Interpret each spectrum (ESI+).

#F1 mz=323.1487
strong (>30%): 217.123 [C14H17O2+ loss of C3H6O4] 161.095 [C11H13O+ loss of C6H10O5] 323.147 [precursor] 175.111 [C12H15O+ loss of C5H8O5] 157.101 [C12H13+ loss of C5H10O6] 306.205 165.054 [C9H9O3+ loss of C8H14O3] 143.034 [C6H7O4+ loss of C11H16O2] 119.085 [C9H11+] 171.116 199.111 [C14H15O+ loss of C3H8O5] 189.127 [C13H17O+ loss of C4H6O5] 93.070 [C7H9+] 72.081 109.065 [C7H9O+] 123.044 [C7H7O2+]
medium (5-30%): 133.100 [C10H13+ loss of C7H10O6] 91.054 [C7H7+] 131.086 [C10H11+ loss of C7H12O6] 126.092 117.070 [C9H9+] 217.061 133.064 [C9H9O+ loss of C8H14O5] 143.085 [C11H11+ loss of C6H12O6] 211.271 57.034 [C3H5O+]
What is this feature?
C17H23O6+; most likely C17H22O6 as [M+H]+. No structure assigned. tR 3.6 min.
Ranked candidates for C17H22O6 [M+H]+: CC(=O)OC1CC2(C)C(=O)C=CC3C(C)C(=O)OC3C2C1(C)O (6%); CC(=O)OC1C2CC3(CCC4C(C)C(=O)OC4C3C1C)C(=O)O2 (5%); C=C1C(=O)OCC2(CC)CC(OC(C)=O)C3C(C)C(=O)OC3C12 (5%); CC(=O)OC1CC(=O)C(C)=C2C3OC(=O)C(C)(O)C3CCC21C (4%); CC(=O)OC1C2(C)C(C)CCC(=O)C2CC23OC(=O)C(C)C12O3 (4%); not listed (76%)

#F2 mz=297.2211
strong (>30%): 297.221 [precursor] 279.209
medium (5-30%): 93.070 [C7H9+] 81.070 [C6H9+] 107.085 [C8H11+ loss of C13H18O] 95.085 [C7H11+] 223.149 133.101 [C10H13+ loss of C11H16O] 145.101 [C11H13+ loss of C10H16O] 237.163 [C18H21+ loss of C3H8O] 143.085 [C11H11+ loss of C10H18O] 183.116 [C14H15+ loss of C7H14O] 175.111 [C12H15O+ loss of C9H14] 109.101 [C8H13+ loss of C13H16O] 119.086 [C9H11+ loss of C12H18O] 169.101 [C13H13+ loss of C8H16O] 147.117 [C11H15+ loss of C10H14O]
weak (<5%): 269.225 185.132 [C14H17+ loss of C7H12O] 159.117 [C12H15+ loss of C9H14O] 121.101 [C9H13+ loss of C12H16O] 241.161 171.117 [C13H15+ loss of C8H14O] 213.164 [C16H21+ loss of C5H8O] 187.147 [C14H19+ loss of C7H10O] 105.070 [C8H9+ loss of C13H20O] 211.148 [C16H19+ loss of C5H10O] 97.054 83.085 [C6H11+] 91.085 69.023
Best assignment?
Ion formula C21H29O+; adduct and structure open. tR 3.5 min.
Ranked candidates: Alfaxalone, CC(=O)C1CCC2C3CCC4CC(O)CCC4(C)C3C(=O)CC12C as [M+H-2H2O]+ (18%); C=C1CC2C3CC=C4C=C(C)CCC4(C)C3CCC2(C)C1=O as [M+H]+ (4%); CC(=O)C1=CCC2C3CC=C4C=CCCC4(C)C3CCC12C as [M+H]+ (4%); CC=C1C(=O)CC2C3CC=C4CC(O)CCC4(C)C3CCC12C as [M+H-H2O]+ (3%); not listed (71%)

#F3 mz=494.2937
strong (>30%): 396.326 [C27H42NO+ loss of H2O4S] 494.293 [precursor] 414.336 [C27H44NO2+ loss of SO3]
medium (5-30%): 412.323
weak (<5%): 240.075 113.946
What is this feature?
C27H44NO5S+; most likely C27H43NO5S as [M+H]+. No structure assigned. tR 3.6 min.

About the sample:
Source given for the study: environmental samples
MS platform: Q Exactive
Preparation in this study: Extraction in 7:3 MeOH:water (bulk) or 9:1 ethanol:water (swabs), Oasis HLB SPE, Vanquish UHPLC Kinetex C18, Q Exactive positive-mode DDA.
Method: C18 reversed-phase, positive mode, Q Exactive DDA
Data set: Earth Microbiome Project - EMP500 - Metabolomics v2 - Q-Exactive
